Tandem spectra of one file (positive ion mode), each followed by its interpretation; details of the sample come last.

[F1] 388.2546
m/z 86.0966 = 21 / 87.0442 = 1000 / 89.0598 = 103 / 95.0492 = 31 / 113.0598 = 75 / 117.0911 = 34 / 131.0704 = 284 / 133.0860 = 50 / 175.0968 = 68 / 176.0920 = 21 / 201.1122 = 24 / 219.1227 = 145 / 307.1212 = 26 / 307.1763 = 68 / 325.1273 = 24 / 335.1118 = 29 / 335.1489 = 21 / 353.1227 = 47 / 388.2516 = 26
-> Tentatively Octaethylene glycol, OCCOCCOCCOCCOCCOCCOCCOCCO (C16H34O9, [M+NH4]+). Confidence 0.55. Observed at 4.3 min.
Peak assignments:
388.2516: precursor
307.1763: C14H27O7+ loss of C2H11NO2
175.0968: C8H15O4+
133.0860: C6H13O3+
131.0704: C6H11O3+
113.0598: C6H9O2+
89.0598: C4H9O2+
87.0442: C4H7O2+
Candidates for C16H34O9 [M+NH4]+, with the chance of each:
Octaethylene glycol, OCCOCCOCCOCCOCCOCCOCCOCCO (55%)
none of these (45%)

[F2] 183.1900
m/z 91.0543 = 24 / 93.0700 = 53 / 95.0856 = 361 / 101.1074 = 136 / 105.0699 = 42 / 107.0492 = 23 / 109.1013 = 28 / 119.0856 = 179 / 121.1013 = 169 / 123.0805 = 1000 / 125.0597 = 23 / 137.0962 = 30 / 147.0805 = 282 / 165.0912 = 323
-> Formula: undetermined. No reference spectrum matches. Observed at 4.3 min.

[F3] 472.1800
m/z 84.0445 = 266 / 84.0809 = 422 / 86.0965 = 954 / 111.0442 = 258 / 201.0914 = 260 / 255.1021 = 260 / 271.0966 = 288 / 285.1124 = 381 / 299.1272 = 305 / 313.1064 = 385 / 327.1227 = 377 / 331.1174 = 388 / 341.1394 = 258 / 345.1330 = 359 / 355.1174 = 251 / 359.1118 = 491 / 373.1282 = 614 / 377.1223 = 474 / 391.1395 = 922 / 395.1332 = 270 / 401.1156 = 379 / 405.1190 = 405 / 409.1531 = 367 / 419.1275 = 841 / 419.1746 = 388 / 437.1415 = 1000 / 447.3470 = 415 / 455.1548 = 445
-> Composition C21H30NO11+; not identified further. Confidence 0.99. Observed at 4.3 min.
Peak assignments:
455.1548: C21H27O11+ loss of NH3
405.1190: C20H21O9+ loss of CH9NO2
395.1332: C19H23O9+ loss of C2H7NO2
391.1395: C20H23O8+ loss of CH7NO3
377.1223: C19H21O8+ loss of C2H9NO3
373.1282: C20H21O7+ loss of CH9NO4
359.1118: C19H19O7+ loss of C2H11NO4
355.1174: C20H19O6+ loss of CH11NO5
345.1330: C19H21O6+ loss of C2H9NO5
341.1394: C20H21O5+ loss of CH9NO6
331.1174: C18H19O6+ loss of C3H11NO5
327.1227: C19H19O5+ loss of C2H11NO6
313.1064: C18H17O5+ loss of C3H13NO6
299.1272: C18H19O4+ loss of C3H11NO7
255.1021: C16H15O3+
201.0914: C13H13O2+
111.0442: C6H7O2+

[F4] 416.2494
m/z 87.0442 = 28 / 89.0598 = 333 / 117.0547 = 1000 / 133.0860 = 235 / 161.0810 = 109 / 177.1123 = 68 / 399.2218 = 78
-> [M+NH4]+ of C17H34O10; a weak lead is COC(=O)COCCOCCOCCOCCOCCOCCOCCO or something close to it. Class: Carboxylic acids and derivatives. Confidence 0.52. Observed at 4.3 min.
Peak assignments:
399.2218: C17H35O10+ loss of NH3
177.1123: C8H17O4+
161.0810: C7H13O4+
133.0860: C6H13O3+
117.0547: C5H9O3+
89.0598: C4H9O2+
Candidates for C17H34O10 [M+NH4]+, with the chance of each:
COC(=O)COCCOCCOCCOCCOCCOCCOCCO (38%)
none of these (62%)

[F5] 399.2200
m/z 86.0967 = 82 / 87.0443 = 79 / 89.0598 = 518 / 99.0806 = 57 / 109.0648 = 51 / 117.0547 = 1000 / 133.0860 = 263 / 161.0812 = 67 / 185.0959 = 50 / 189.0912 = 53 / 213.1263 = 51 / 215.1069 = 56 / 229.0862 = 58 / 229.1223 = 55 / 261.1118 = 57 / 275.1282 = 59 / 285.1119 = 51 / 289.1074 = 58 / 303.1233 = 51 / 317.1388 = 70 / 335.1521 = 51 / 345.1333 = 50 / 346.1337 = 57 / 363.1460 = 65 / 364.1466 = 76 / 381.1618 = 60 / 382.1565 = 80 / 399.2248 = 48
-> Small ions: 161.0812 C7H13O4+, 133.0860 C6H13O3+, 117.0547 C5H9O3+, 109.0648 C7H9O+, 99.0806 C6H11O+, 89.0598 C4H9O2+, 87.0443 C4H7O2+, 86.0967 C5H12N+. Often a marker: 133.0860 (polyethylene glycol unit), 89.0598 (polyethylene glycol unit); isomers are possible. Formula candidates: C21H35O5S+ (53% of fragment height). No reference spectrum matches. Observed at 4.3 min.

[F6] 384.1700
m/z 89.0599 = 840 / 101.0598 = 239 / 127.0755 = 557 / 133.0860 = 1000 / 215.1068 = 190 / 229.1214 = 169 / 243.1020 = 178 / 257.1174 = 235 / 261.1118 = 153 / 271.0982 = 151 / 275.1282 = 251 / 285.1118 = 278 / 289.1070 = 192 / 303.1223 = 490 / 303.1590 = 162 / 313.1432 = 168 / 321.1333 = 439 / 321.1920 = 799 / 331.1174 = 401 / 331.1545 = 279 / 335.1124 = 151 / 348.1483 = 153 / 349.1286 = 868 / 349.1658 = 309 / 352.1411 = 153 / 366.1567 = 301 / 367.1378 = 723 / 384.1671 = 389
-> Likely metal adduct ion. A better scan would help confirm this. Confidence 0.76. Observed at 4.4 min.

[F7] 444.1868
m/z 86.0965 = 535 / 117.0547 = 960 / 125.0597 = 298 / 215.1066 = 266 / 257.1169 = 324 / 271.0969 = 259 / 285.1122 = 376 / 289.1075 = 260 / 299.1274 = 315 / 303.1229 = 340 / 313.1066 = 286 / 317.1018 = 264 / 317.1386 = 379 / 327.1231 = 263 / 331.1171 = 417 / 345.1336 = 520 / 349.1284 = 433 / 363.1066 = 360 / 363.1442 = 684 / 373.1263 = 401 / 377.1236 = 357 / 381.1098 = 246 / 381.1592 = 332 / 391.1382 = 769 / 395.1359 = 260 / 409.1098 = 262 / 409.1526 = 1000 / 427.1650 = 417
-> Composition C20H30NO10+; not identified further. Confidence 1.00. Observed at 4.4 min.
Peak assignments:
391.1382: C20H23O8+ loss of 2 H2O + NH3
377.1236: C19H21O8+ loss of CH9NO2
363.1442: C19H23O7+ loss of CH7NO3
363.1066: C18H19O8+ loss of C2H11NO2
349.1284: C18H21O7+ loss of C2H9NO3
345.1336: C19H21O6+ loss of CH9NO4
331.1171: C18H19O6+ loss of C2H11NO4
327.1231: C19H19O5+ loss of CH11NO5
317.1386: C18H21O5+ loss of C2H9NO5
317.1018: C17H17O6+ loss of C3H13NO4
313.1066: C18H17O5+ loss of C2H13NO5
303.1229: C17H19O5+ loss of C3H11NO5
299.1274: C18H19O4+ loss of C2H11NO6
285.1122: C17H17O4+ loss of C3H13NO6
215.1066: C14H15O2+
125.0597: C7H9O2+
117.0547: C5H9O3+

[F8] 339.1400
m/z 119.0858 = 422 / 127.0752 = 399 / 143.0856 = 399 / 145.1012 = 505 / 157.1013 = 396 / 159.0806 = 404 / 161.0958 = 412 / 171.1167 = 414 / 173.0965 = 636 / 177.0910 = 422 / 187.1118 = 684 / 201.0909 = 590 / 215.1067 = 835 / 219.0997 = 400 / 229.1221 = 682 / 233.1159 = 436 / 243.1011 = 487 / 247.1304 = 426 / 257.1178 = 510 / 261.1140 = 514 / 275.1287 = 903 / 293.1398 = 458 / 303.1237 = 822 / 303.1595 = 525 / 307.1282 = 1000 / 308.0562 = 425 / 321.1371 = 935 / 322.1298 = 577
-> Probably not a sample metabolite as such: calcium adduct ion, CaC17H28O2Cl+. Confidence 0.51. Observed at 4.4 min.

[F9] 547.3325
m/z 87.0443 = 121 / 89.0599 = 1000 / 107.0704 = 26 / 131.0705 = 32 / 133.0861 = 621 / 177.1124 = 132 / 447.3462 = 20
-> Likely dodecaethylene glycol, OCCOCCOCCOCCOCCOCCOCCOCCOCCOCCOCCOCCO (C24H50O13, [M+H]+). Class: Organooxygen compounds. Confidence 0.84. Observed at 4.4 min.
Peak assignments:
177.1124: C8H17O4+ (*CCOCCOCCOCCO)
133.0861: C6H13O3+ (*CCOCCOCCO)
89.0599: C4H9O2+ (*CCOCCO)
87.0443: C4H7O2+
Candidates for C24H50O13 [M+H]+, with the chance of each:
dodecaethylene glycol, OCCOCCOCCOCCOCCOCCOCCOCCOCCOCCOCCOCCO (84%)
none of these (16%)

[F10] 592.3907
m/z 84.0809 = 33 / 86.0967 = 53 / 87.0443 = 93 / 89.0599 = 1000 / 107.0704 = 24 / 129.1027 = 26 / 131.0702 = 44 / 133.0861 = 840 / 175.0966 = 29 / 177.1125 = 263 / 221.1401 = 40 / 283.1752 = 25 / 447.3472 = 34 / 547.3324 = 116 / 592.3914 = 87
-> Likely formula C26H54O13 ([M+NH4]+, ion C26H58NO13+). Class: Organooxygen compounds. Confidence 0.77. Observed at 4.4 min.
Peak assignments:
592.3914: precursor
547.3324: C24H51O13+ loss of C2H7N
177.1125: C8H17O4+
133.0861: C6H13O3+
131.0702: C6H11O3+
89.0599: C4H9O2+
87.0443: C4H7O2+
Candidates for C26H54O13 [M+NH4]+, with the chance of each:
CCOCCOCCOCCOCCOCCOCCOCCOCCOCCOCCOCCOCCO (43%)
OCCOCCOCCOCCOCCOCCCCOCCOCCOCCOCCOCCOCCO (5%)
none of these (52%)

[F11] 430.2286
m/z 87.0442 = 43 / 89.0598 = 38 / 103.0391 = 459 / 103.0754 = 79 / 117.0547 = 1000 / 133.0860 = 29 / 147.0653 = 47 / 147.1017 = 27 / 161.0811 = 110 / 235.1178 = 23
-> Likely COC(=O)COCCOCCOCCOCCOCCOCCOCC(=O)O (C17H32O11, [M+NH4]+). Class: Carboxylic acids and derivatives. Confidence 0.74. Observed at 4.4 min.
Peak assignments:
161.0811: C7H13O4+ (*CCOCCOCC(=O)OC)
147.0653: C6H11O4+
117.0547: C5H9O3+ (*CCOCC(=O)OC)
103.0754: C5H11O2+
103.0391: C4H7O3+
87.0442: C4H7O2+
Candidates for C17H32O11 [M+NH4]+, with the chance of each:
COC(=O)COCCOCCOCCOCCOCCOCCOCC(=O)O (74%)
none of these (26%)

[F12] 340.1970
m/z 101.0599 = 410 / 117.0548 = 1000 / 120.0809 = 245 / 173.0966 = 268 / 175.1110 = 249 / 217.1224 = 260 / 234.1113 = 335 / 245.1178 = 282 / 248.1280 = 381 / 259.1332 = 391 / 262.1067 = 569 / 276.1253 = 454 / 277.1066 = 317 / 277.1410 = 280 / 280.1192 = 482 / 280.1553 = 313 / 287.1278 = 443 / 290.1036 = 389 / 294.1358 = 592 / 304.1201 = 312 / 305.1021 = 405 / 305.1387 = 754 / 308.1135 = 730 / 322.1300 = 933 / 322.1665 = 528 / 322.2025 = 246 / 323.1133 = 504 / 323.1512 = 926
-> Ion formula probably C14H30NO8+. A better scan would help confirm this. Much of the strong signal is not assigned to this ion. Observed at 4.4 min.

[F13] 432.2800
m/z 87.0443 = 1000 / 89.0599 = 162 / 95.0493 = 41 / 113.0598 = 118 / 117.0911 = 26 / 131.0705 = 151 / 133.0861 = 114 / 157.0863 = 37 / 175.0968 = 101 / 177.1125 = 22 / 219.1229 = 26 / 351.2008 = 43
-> Likely Nonaethylene glycol, OCCOCCOCCOCCOCCOCCOCCOCCOCCO (C18H38O10, [M+NH4]+). Class: Organooxygen compounds. Confidence 0.79. Observed at 4.5 min.
Peak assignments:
351.2008: C16H31O8+ loss of C2H11NO2
175.0968: C8H15O4+
133.0861: C6H13O3+ (*CCOCCOCCO)
131.0705: C6H11O3+
113.0598: C6H9O2+
95.0493: C6H7O+
89.0599: C4H9O2+ (*CCOCCO)
87.0443: C4H7O2+
Candidates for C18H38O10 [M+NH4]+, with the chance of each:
Nonaethylene glycol, OCCOCCOCCOCCOCCOCCOCCOCCOCCO (79%)
none of these (21%)

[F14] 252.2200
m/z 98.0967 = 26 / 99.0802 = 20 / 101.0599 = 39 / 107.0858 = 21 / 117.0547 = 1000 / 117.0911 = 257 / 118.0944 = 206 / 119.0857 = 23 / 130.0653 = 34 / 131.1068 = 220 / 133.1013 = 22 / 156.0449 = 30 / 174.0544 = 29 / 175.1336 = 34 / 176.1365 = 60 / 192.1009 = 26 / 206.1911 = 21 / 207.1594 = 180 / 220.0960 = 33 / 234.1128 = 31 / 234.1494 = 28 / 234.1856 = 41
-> Formula: undetermined. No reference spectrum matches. Observed at 4.5 min.

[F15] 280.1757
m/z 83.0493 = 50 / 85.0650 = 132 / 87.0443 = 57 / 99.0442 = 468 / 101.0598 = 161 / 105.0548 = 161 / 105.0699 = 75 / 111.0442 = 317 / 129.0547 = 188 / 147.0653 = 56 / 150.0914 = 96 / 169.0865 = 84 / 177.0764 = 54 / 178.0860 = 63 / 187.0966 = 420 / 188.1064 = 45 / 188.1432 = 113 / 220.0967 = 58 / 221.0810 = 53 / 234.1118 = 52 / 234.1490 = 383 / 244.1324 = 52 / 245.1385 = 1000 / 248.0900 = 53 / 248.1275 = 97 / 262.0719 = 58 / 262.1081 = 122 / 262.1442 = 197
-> Probably not a sample metabolite as such: magnesium adduct ion, MgC14H26NO3+. Confidence 0.67. Observed at 4.5 min.

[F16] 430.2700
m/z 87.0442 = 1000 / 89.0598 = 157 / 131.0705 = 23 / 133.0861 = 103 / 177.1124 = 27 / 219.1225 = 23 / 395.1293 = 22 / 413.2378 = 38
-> Small ions: 133.0861 C6H13O3+, 89.0598 C4H9O2+, 87.0442 C4H7O2+. Often a marker: 89.0598 (polyethylene glycol unit); isomers are possible. Formula candidates: C20H42NNaO5P+ (79% of fragment height). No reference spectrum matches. Observed at 4.5 min.

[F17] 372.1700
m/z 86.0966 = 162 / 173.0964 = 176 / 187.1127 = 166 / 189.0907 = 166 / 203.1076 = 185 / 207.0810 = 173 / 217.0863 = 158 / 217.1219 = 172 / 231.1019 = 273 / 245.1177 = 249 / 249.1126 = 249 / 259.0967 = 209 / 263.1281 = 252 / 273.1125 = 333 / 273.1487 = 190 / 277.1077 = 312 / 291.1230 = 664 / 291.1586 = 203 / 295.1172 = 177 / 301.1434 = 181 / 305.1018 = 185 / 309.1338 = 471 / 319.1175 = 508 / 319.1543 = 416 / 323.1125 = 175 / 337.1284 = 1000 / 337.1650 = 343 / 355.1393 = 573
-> Probably not a sample metabolite as such: calcium adduct ion, CaC16H30NO6+. Confidence 0.80. Observed at 4.6 min.

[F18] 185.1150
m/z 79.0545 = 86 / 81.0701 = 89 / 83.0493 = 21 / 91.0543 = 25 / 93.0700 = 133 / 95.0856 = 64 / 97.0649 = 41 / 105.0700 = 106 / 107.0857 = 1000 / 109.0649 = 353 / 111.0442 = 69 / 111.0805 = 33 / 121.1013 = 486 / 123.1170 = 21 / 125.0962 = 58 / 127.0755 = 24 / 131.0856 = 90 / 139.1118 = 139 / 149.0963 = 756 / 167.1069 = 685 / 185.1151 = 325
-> Composition C8H18NaO3+; not identified further. Another ion of the same compound would help confirm this. Observed at 4.6 min.

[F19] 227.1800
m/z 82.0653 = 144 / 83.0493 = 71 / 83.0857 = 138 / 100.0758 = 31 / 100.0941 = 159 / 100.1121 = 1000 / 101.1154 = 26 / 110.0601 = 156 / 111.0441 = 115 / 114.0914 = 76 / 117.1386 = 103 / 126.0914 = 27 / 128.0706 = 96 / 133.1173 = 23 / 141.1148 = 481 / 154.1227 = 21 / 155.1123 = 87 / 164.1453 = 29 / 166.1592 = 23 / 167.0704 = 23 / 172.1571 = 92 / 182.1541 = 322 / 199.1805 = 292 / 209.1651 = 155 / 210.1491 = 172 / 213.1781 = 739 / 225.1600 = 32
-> Small ions: 83.0857 C6H11+. Formula: undetermined. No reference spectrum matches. Observed at 4.6 min.

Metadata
Source given for the study: environmental samples
Mass spectrometer: Q Exactive
Study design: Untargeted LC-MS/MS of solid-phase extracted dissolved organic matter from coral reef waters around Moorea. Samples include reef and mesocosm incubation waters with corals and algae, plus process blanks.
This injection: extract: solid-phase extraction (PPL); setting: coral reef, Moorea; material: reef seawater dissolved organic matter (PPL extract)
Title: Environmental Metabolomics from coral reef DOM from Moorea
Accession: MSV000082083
